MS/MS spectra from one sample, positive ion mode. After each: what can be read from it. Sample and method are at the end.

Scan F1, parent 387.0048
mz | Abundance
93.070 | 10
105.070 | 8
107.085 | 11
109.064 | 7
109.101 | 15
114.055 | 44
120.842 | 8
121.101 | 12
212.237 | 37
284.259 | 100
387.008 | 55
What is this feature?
Low-mass fragments fit 121.101 C9H13+, 114.055 C5H8NO2+, 109.101 C8H13+, 107.085 C8H11+, 105.070 C8H9+, 93.070 C7H9+. It comes off at 9.2 min.

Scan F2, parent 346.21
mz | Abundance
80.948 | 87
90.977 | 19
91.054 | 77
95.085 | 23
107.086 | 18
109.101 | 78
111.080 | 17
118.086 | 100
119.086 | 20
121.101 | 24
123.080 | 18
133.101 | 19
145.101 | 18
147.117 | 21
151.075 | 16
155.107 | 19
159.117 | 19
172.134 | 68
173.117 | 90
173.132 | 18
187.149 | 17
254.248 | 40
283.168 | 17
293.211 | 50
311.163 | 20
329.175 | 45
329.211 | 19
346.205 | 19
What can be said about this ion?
Low-mass fragments fit 159.117 C12H15+, 155.107 C9H15O2+, 147.117 C11H15+, 145.101 C11H13+, 133.101 C10H13+, 121.101 C9H13+, 119.086 C9H11+, 118.086 C5H12NO2+, 109.101 C8H13+, 107.086 C8H11+, 95.085 C7H11+, 91.054 C7H7+. Often a marker: 91.054 (benzyl or tropylium); isomers are possible. It comes off at 9.3 min.

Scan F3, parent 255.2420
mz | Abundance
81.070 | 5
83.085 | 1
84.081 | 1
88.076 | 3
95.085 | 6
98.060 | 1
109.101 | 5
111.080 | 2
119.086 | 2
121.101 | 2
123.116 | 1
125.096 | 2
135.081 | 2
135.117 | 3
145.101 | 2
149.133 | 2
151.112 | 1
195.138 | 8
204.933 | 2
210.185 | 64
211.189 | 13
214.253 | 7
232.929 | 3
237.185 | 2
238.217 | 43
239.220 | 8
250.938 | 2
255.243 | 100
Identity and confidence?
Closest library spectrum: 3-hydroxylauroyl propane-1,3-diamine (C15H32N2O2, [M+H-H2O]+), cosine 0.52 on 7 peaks; too weak to name it. Low-mass fragments fit 109.101 C8H13+, 95.085 C7H11+, 81.070 C6H9+. It comes off at 9.4 min.

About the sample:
Source given for the study: environmental samples
Acquired on: Q Exactive
Study design: Non-targeted LC-MS/MS of solid-phase (PPL) extracted dissolved organic matter from marine water sampled in a bay. The runs are samples of different extraction volumes plus many blanks; no treatment comparison is designed.
Preparation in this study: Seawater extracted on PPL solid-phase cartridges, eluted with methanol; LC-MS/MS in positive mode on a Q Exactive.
Sample metadata: material: seawater dissolved organic matter; method: positive mode; extract: PPL solid-phase extraction
Project: Marine DOM Hawaii K-Bay Survey
